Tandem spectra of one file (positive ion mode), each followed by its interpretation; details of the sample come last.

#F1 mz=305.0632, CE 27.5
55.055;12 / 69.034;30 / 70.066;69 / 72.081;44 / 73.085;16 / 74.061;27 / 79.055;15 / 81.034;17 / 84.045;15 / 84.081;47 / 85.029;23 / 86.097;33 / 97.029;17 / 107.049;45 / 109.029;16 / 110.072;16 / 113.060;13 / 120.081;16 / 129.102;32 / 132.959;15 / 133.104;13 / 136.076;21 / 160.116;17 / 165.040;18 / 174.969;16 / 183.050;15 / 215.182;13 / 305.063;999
Small ions: 129.102 C6H13N2O+, 113.060 C6H9O2+, 110.072 C5H8N3+, 109.029 C6H5O2+, 107.049 C7H7O+, 97.029 C5H5O2+, 86.097 C5H12N+, 85.029 C4H5O2+, 84.081 C5H10N+, 84.045 C4H6NO+, 81.034 C5H5O+, 79.055 C6H7+, 74.061 C3H8NO+, 72.081 C4H10N+, 69.034 C4H5O+.

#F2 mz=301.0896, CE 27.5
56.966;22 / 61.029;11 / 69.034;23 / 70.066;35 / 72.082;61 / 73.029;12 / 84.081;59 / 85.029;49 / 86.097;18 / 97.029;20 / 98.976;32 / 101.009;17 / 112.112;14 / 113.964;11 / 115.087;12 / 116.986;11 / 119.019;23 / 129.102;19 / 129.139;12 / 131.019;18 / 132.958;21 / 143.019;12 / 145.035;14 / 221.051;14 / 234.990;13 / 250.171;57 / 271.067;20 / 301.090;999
Small ions: 115.087 C5H11N2O+, 97.029 C5H5O2+, 86.097 C5H12N+, 85.029 C4H5O2+, 84.081 C5H10N+, 69.034 C4H5O+.

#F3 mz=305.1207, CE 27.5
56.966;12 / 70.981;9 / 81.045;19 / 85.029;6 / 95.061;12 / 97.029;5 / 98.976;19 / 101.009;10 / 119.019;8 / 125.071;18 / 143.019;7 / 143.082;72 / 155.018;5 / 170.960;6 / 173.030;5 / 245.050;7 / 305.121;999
Small ions: 143.082 C6H11N2O2+, 125.071 C6H9N2O+, 97.029 C5H5O2+, 95.061 C5H7N2+, 85.029 C4H5O2+, 81.045 C4H5N2+.

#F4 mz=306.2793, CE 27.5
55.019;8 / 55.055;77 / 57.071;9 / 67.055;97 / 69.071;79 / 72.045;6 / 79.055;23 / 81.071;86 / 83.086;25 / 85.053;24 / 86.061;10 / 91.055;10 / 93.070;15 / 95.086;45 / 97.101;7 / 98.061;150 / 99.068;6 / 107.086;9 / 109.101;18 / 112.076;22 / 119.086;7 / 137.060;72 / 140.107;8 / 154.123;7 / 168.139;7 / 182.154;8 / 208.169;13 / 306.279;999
Likely formula C20H35NO ([M+H]+, ion C20H36NO+). Estimated probability 0.72.
Fragment ions: m/z 55.019 C3H3O+ | m/z 55.055 C4H7+ | m/z 57.071 C4H9+ | m/z 67.055 C5H7+ | m/z 69.071 C5H9+ | m/z 72.045 C3H6NO+ | m/z 79.055 C6H7+ | m/z 81.071 C6H9+ | m/z 83.086 C6H11+ | m/z 86.061 C4H8NO+ | m/z 91.055 C7H7+ | m/z 93.070 C7H9+ | m/z 95.086 C7H11+ | m/z 97.101 C7H13+ | m/z 98.061 C5H8NO+ | m/z 107.086 C8H11+ | m/z 109.101 C8H13+ | m/z 112.076 C6H10NO+ | m/z 119.086 C9H11+ | m/z 140.107 C8H14NO+ | m/z 154.123 C9H16NO+ | m/z 168.139 C10H18NO+ | m/z 182.154 C11H20NO+ | m/z 208.169 C13H22NO+ loss of C7H14 | m/z 306.279 precursor
Ranked candidates for C20H35NO [M+H]+: 2-[(8Z,11Z)-heptadeca-8,11-dienyl]-4,5-dihydro-1,3-oxazole, CCCCCC=CCC=CCCCCCCCC1=NCCO1, p=49% | not listed, p=51%

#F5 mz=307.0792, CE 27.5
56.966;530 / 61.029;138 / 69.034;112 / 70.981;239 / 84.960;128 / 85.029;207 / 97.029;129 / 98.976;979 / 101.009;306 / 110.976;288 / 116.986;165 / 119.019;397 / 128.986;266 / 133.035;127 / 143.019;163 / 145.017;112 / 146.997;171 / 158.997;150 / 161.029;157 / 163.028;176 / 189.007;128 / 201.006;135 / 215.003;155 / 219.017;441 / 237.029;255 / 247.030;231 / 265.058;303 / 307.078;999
Reads as calcium adduct ion (CaC7H20N2O7Na+). Estimated probability 0.51.

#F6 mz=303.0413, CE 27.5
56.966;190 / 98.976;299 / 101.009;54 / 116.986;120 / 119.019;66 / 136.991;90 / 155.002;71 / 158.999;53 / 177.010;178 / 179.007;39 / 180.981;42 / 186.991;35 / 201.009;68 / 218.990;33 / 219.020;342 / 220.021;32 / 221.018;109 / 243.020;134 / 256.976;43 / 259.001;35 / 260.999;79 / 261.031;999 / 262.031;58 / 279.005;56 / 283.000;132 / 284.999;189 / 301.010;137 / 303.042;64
Neutral losses: C2H2O to 261.031, C2H4O2 to 243.020.

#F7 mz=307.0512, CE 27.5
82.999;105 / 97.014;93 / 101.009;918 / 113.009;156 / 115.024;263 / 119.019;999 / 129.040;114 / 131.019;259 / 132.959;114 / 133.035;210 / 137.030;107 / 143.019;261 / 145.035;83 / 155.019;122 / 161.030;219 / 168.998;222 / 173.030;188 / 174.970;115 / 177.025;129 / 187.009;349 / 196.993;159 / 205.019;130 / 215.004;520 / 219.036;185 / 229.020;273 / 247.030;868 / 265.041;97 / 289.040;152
Neutral losses: H2O to 289.040, C2H4O2 to 247.030, C6H8O6 to 131.019.

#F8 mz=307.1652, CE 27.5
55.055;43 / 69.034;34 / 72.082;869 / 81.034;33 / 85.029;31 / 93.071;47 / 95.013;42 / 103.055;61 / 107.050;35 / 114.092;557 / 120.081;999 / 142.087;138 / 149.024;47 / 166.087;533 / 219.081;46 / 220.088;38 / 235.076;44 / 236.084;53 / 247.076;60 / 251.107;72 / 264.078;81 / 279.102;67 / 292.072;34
Tentatively Acetyl-valyl-phenylalanine, CC(=O)NC(C(=O)NC(Cc1ccccc1)C(=O)O)C(C)C or a related isomer (C16H22N2O4, [M+H]+). Class: Carboxylic acids and derivatives. Estimated probability 0.51.
Fragment ions: m/z 55.055 C4H7+ | m/z 72.082 C4H10N+ | m/z 93.071 C7H9+ | m/z 95.013 C5H3O2+ | m/z 103.055 C8H7+ | m/z 114.092 C6H12NO+ | m/z 120.081 C8H10N+ | m/z 142.087 C7H12NO2+ | m/z 149.024 C8H5O3+ | m/z 166.087 C9H12NO2+
Ranked candidates for C16H22N2O4 [M+H]+: Acetyl-valyl-phenylalanine, CC(=O)NC(C(=O)NC(Cc1ccccc1)C(=O)O)C(C)C, p=51% | not listed, p=49%

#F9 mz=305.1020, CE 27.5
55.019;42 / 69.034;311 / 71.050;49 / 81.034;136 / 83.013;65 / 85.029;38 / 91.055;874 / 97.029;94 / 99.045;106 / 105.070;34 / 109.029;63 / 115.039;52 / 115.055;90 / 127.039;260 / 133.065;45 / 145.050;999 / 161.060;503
Ion formula probably C16H17O6+. Estimated probability 0.78.
Fragment ions: m/z 55.019 C3H3O+ | m/z 69.034 C4H5O+ | m/z 71.050 C4H7O+ | m/z 81.034 C5H5O+ | m/z 83.013 C4H3O2+ | m/z 91.055 C7H7+ | m/z 97.029 C5H5O2+ | m/z 99.045 C5H7O2+ | m/z 109.029 C6H5O2+ | m/z 115.039 C5H7O3+ | m/z 115.055 C9H7+ | m/z 127.039 C6H7O3+ | m/z 133.065 C9H9O+ | m/z 145.050 C6H9O4+ | m/z 161.060 C10H9O2+

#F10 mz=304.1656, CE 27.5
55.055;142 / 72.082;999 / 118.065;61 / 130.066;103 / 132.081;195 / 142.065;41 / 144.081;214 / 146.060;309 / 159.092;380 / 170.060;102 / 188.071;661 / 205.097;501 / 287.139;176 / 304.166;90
[M+H]+ of C16H21N3O3; probably Val-trp, CC(C)C(N)C(=O)NC(Cc1c[nH]c2ccccc12)C(=O)O or a near isomer. Class: Carboxylic acids and derivatives. Estimated probability 0.86.
Fragment ions: m/z 55.055 C4H7+ | m/z 72.082 C4H10N+ | m/z 118.065 C8H8N+ | m/z 130.066 C9H8N+ | m/z 132.081 C9H10N+ | m/z 142.065 C10H8N+ | m/z 144.081 C10H10N+ | m/z 146.060 C9H8NO+ | m/z 159.092 C10H11N2+ | m/z 170.060 C11H8NO+ | m/z 188.071 C11H10NO2+ | m/z 205.097 C11H13N2O2+ loss of C5H9NO | m/z 287.139 C16H19N2O3+ loss of NH3 | m/z 304.166 precursor
Ranked candidates for C16H21N3O3 [M+H]+: Val-trp, CC(C)C(N)C(=O)NC(Cc1c[nH]c2ccccc12)C(=O)O, p=86% | not listed, p=14%

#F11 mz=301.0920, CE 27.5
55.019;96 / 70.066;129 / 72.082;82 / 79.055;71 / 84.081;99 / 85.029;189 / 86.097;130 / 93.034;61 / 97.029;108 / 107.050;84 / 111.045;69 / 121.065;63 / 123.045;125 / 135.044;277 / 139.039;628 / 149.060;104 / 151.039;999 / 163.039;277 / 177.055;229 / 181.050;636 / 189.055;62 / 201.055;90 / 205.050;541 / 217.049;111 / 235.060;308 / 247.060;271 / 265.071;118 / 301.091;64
Neutral losses: 2 H2O to 265.071, 3 H2O to 247.060, C6H10O5 to 139.039. Small ions: 139.039 C7H7O3+, 123.045 C7H7O2+, 121.065 C8H9O+, 111.045 C6H7O2+, 107.050 C7H7O+, 97.029 C5H5O2+, 93.034 C6H5O+, 86.097 C5H12N+, 85.029 C4H5O2+, 84.081 C5H10N+.

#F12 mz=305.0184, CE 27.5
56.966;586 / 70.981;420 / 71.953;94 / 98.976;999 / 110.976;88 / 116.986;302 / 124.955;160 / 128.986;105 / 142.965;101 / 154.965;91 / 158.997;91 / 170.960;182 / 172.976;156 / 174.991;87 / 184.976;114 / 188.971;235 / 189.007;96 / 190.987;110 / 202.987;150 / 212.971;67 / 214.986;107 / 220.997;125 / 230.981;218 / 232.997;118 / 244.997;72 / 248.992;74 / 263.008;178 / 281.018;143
Reads as calcium adduct ion (CaC9H13O9+). Estimated probability 0.79.

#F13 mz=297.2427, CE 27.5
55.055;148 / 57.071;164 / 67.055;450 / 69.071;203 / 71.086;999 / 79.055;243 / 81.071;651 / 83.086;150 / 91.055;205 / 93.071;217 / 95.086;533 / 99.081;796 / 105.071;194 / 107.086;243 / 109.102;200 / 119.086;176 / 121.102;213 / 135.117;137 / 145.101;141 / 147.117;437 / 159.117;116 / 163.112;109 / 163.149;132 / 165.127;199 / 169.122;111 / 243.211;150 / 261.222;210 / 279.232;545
A weak lead: FA 18:2;O, C18H32O3, [M+H]+. Estimated probability 0.59.
Fragment ions: m/z 55.055 C4H7+ | m/z 57.071 C4H9+ | m/z 67.055 C5H7+ | m/z 69.071 C5H9+ | m/z 71.086 C5H11+ | m/z 79.055 C6H7+ | m/z 81.071 C6H9+ | m/z 83.086 C6H11+ | m/z 91.055 C7H7+ | m/z 93.071 C7H9+ | m/z 95.086 C7H11+ | m/z 99.081 C6H11O+ | m/z 105.071 C8H9+ | m/z 107.086 C8H11+ | m/z 109.102 C8H13+ | m/z 119.086 C9H11+ | m/z 121.102 C9H13+ | m/z 135.117 C10H15+ | m/z 145.101 C11H13+ | m/z 147.117 C11H15+ | m/z 159.117 C12H15+ | m/z 163.112 C11H15O+ | m/z 163.149 C12H19+ | m/z 165.127 C11H17O+ | m/z 169.122 C10H17O2+ | m/z 243.211 C18H27+ loss of 3 H2O | m/z 261.222 C18H29O+ loss of 2 H2O | m/z 279.232 C18H31O2+ loss of H2O

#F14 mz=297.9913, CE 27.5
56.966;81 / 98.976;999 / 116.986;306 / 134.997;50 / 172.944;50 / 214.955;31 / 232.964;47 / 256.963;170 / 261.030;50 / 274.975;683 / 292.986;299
Likely inorganic or metal-containing ion. Estimated probability 0.80.

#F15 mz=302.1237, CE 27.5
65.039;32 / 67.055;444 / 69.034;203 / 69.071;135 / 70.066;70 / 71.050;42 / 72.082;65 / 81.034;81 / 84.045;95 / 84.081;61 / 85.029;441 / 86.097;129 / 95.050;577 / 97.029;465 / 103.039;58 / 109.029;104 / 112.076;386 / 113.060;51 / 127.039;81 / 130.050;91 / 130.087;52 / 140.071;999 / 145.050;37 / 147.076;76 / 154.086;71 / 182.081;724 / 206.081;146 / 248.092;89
Likely formula C13H19NO7 ([M+H]+, ion C13H20NO7+). Estimated probability 0.85.
Fragment ions: m/z 67.055 C5H7+ | m/z 69.034 C4H5O+ | m/z 69.071 C5H9+ | m/z 70.066 C4H8N+ | m/z 71.050 C4H7O+ | m/z 72.082 C4H10N+ | m/z 81.034 C5H5O+ | m/z 84.045 C4H6NO+ | m/z 84.081 C5H10N+ | m/z 85.029 C4H5O2+ | m/z 86.097 C5H12N+ | m/z 95.050 C6H7O+ | m/z 97.029 C5H5O2+ | m/z 103.039 C4H7O3+ | m/z 109.029 C6H5O2+ | m/z 112.076 C6H10NO+ | m/z 113.060 C6H9O2+ | m/z 127.039 C6H7O3+ | m/z 130.050 C5H8NO3+ | m/z 130.087 C6H12NO2+ | m/z 140.071 C7H10NO2+ | m/z 154.086 C8H12NO2+ | m/z 182.081 C9H12NO3+ | m/z 206.081 C11H12NO3+ loss of C2H8O4 | m/z 248.092 C13H14NO4+ loss of 3 H2O
Ranked candidates for C13H19NO7 [M+H]+: CCC1=C(C)C(=O)N(C2OC(CO)C(O)C(O)C2O)C1=O, p=39% | not listed, p=61%

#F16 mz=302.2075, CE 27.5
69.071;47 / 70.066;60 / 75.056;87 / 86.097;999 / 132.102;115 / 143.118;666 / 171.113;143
Tentatively Gly-Leu-Ile, CCC(C)C(NC(=O)C(CC(C)C)NC(=O)CN)C(=O)O or a related isomer (C14H27N3O4, [M+H]+). Estimated probability 0.50.
Fragment ions: m/z 69.071 C5H9+ | m/z 70.066 C4H8N+ | m/z 75.056 C2H7N2O+ | m/z 86.097 C5H12N+ | m/z 132.102 C6H14NO2+ | m/z 143.118 C7H15N2O+ | m/z 171.113 C8H15N2O2+
Ranked candidates for C14H27N3O4 [M+H]+: Gly-Ile-Ile, CCC(C)C(NC(=O)C(NC(=O)CN)C(C)CC)C(=O)O, p=17% | Gly-Leu-Ile, CCC(C)C(NC(=O)C(CC(C)C)NC(=O)CN)C(=O)O, p=5% | Gly-Ile-Leu, CCC(C)C(NC(=O)CN)C(=O)NC(CC(C)C)C(=O)O, p=4% | not listed, p=74%

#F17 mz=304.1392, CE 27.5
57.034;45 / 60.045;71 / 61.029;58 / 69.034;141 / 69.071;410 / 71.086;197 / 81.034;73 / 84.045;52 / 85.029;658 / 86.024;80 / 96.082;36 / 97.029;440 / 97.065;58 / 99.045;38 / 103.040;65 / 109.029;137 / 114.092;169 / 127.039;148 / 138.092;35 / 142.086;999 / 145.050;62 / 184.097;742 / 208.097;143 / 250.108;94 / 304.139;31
Likely formula C13H21NO7 ([M+H]+, ion C13H22NO7+). Estimated probability 0.81.
Fragment ions: m/z 57.034 C3H5O+ | m/z 60.045 C2H6NO+ | m/z 61.029 C2H5O2+ | m/z 69.034 C4H5O+ | m/z 69.071 C5H9+ | m/z 71.086 C5H11+ | m/z 81.034 C5H5O+ | m/z 84.045 C4H6NO+ | m/z 85.029 C4H5O2+ | m/z 86.024 C3H4NO2+ | m/z 97.029 C5H5O2+ | m/z 97.065 C6H9O+ | m/z 103.040 C4H7O3+ | m/z 109.029 C6H5O2+ | m/z 114.092 C6H12NO+ | m/z 127.039 C6H7O3+ | m/z 142.086 C7H12NO2+ | m/z 145.050 C6H9O4+ | m/z 184.097 C9H14NO3+ | m/z 208.097 C11H14NO3+ loss of C2H8O4 | m/z 250.108 C13H16NO4+ loss of 3 H2O | m/z 304.139 precursor

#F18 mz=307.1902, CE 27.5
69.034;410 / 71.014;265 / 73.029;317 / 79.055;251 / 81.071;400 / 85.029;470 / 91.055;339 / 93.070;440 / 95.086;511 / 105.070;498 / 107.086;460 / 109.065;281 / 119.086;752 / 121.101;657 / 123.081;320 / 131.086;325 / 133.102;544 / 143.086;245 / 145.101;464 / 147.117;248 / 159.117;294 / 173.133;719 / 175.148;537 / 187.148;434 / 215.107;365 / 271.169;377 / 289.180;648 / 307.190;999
Neutral losses: H2O to 289.180, 2 H2O to 271.169, C5H8O4 to 175.148. Small ions: 173.133 C13H17+, 159.117 C12H15+, 145.101 C11H13+, 143.086 C11H11+, 133.102 C10H13+, 131.086 C10H11+, 123.081 C8H11O+, 121.101 C9H13+, 119.086 C9H11+, 109.065 C7H9O+, 107.086 C8H11+, 105.070 C8H9+, 95.086 C7H11+, 93.070 C7H9+, 91.055 C7H7+, 85.029 C4H5O2+, 81.071 C6H9+.

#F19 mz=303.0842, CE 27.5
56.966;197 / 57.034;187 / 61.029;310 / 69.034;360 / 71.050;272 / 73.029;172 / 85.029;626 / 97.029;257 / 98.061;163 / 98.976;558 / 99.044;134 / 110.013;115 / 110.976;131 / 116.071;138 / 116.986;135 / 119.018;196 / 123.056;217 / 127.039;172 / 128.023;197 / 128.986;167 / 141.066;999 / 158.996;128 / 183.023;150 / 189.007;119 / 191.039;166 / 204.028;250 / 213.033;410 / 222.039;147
Small ions: 141.066 C6H9N2O2+, 127.039 C6H7O3+, 123.056 C6H7N2O+, 116.071 C5H10NO2+, 99.044 C5H7O2+, 98.061 C5H8NO+, 97.029 C5H5O2+, 85.029 C4H5O2+.

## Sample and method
Source given for the study: Arundina graminifolia
Instrument: Q Exactive
Study: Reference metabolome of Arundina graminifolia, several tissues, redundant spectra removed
